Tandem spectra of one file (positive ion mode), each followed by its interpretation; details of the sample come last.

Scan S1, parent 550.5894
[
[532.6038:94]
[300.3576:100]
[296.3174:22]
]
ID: Best ion formula, uncertain: C37H76NO+. tR 4156 s.

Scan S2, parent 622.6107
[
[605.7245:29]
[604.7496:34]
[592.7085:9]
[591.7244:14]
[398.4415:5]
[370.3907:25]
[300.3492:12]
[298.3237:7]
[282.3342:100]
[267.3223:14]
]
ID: Best ion formula, uncertain: C40H80NO3+. A better scan would help confirm this. tR 4196 s.

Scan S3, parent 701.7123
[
[683.7079:22] = C48H91O+ (loss of H2O)
[179.1426:22] = C12H19O+
[169.1219:20] = C10H17O2+
[165.1632:26] = C12H21+
[155.1062:38] = C9H15O2+
[151.1477:51] = C11H19+
[151.1114:24] = C10H15O+
[149.1320:17] = C11H17+
[141.0907:17] = C8H13O2+
[137.1321:69] = C10H17+
[137.0957:32] = C9H13O+
[127.0749:22] = C7H11O2+
[125.1320:19] = C9H17+
[123.1164:94] = C9H15+
[123.0801:23] = C8H11O+
[121.1008:19] = C9H13+
[113.0592:62] = C6H9O2+
[111.1163:36] = C8H15+
[109.1007:100] = C8H13+
[107.0850:17] = C8H11+
[97.1006:43] = C7H13+
[95.0849:62] = C7H11+
]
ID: Best ion formula, uncertain: C48H93O2+. A better scan would help confirm this. tR 4199 s.
Candidates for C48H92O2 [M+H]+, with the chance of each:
  triacontyl (9Z,12Z)-octadeca-9,12-dienoate, CCCCCC=CCC=CCCCCCCCC(=O)OCCCCCCCCCCCCCCCCCCCCCCCCCCCCCC (0.06)
  [(9Z,12Z)-octadeca-9,12-dienyl] triacontanoate, CCCCCC=CCC=CCCCCCCCCOC(=O)CCCCCCCCCCCCCCCCCCCCCCCCCCCCC (0.05)
  [(Z)-triacont-21-enyl] (Z)-octadec-9-enoate, CCCCCCCCC=CCCCCCCCCCCCCCCCCCCCCOC(=O)CCCCCCCC=CCCCCCCCC (0.03)
  none of these (0.86)

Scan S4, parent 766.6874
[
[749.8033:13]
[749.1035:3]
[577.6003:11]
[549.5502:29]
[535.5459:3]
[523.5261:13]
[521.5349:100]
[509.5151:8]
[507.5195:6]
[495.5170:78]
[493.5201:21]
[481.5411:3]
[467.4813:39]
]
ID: Composition C47H92NO6+; not identified further. A better scan would help confirm this. tR 4174 s.

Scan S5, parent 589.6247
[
[589.6261:100] = C41H81O+ precursor
[421.4387:7] = C29H57O+
[348.3615:9]
[320.3299:11]
[295.2983:9] = C20H39O+
[253.2520:8] = C17H33O+
[211.2051:8] = C14H27O+
[193.1944:8] = C14H25+
[183.1739:7] = C12H23O+
[179.1788:8] = C13H23+
[169.1579:10] = C11H21O+
[165.1632:22] = C12H21+
[151.1476:46] = C11H19+
[141.1271:11] = C9H17O+
[137.1320:32] = C10H17+
[125.1321:12] = C9H17+
[123.1164:63] = C9H15+
[111.1163:31] = C8H15+
[109.1007:66] = C8H13+
[99.0799:16] = C6H11O+
[97.1006:35] = C7H13+
[95.0849:38] = C7H11+
]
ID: Best ion formula, uncertain: C41H81O+. tR 4201 s.

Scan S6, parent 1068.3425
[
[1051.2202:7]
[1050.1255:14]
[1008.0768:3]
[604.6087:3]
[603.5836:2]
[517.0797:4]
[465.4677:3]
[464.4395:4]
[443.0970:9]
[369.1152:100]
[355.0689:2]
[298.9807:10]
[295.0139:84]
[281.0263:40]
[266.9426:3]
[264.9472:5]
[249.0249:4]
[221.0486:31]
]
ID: Reads as siloxane background ion. A better scan would help confirm this. tR 4188 s.

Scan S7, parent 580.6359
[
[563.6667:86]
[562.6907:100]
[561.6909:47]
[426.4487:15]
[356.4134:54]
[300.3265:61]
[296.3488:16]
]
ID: Best ion formula, uncertain: C39H82NO+. tR 4201 s.

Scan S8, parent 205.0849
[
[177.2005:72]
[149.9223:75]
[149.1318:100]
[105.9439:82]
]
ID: Best ion formula, uncertain: C12H13O3+. tR 4192 s.

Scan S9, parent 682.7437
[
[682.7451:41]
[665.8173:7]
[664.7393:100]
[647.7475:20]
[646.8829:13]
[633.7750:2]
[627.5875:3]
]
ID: Reads as inorganic or metal-containing ion. A better scan would help confirm this. tR 4168 s.

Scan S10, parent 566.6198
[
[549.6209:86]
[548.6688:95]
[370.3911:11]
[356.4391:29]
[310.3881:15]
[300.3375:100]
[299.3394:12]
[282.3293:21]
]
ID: Best ion formula, uncertain: C38H80NO+. tR 4179 s.

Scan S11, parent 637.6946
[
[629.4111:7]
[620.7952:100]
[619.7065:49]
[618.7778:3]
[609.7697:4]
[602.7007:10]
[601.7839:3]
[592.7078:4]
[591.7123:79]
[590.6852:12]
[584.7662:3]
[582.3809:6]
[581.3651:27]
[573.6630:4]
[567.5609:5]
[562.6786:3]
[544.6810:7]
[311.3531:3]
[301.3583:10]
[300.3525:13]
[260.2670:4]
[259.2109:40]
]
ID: Reads as inorganic or metal-containing ion. tR 4189 s.

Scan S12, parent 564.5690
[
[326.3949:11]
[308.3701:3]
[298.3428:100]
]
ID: Best ion formula, uncertain: C37H74NO2+. Some main peaks are unassigned, so the spectrum may be mixed. tR 4166 s.

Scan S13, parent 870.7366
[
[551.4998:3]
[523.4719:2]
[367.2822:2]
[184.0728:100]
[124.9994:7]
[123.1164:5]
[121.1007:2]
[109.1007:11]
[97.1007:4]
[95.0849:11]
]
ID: Small ions: 123.1164 C9H15+, 109.1007 C8H13+, 95.0849 C7H11+. tR 4168 s.

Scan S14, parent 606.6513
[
[606.6534:100] = C41H84NO+ precursor
[356.3879:5] = C23H50NO+
[340.3566:22] = C22H46NO+
[326.3405:1]
[312.3254:1] = C20H42NO+
[300.3253:6] = C19H42NO+
[294.3146:1]
[284.2942:22] = C18H38NO+
[111.1164:1]
[97.1008:1]
]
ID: Best ion formula, uncertain: C41H84NO+. tR 4193 s.
Candidates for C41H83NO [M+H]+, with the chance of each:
  CCCCCCCCCCCCCCCCCCCCCC(=O)NCCCCCCCCCCCCCCCCCCC (in silico) (0.07)
  CCCCCCCCCCCCCCCCCCCCCCCNC(=O)CCCCCCCCCCCCCCCCC (in silico) (0.05)
  none of these (0.88)

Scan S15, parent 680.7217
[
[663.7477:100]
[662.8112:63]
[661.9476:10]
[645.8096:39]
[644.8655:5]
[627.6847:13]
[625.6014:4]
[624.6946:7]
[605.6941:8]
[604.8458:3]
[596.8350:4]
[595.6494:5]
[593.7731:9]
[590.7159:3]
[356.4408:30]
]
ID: Reads as inorganic or metal-containing ion. tR 4160 s.

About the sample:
Organism or sample type: Homo sapiens
Instrument: LTQ Orbitrap Velos
Run details: time: 12 h; treatment: icMERS-CoV infection; extract: MPLEx chloroform phase (lipids); material: primary human microvascular endothelial cells; method: lipidomics, positive mode, HSS T3 column, LTQ Orbitrap Velos
Data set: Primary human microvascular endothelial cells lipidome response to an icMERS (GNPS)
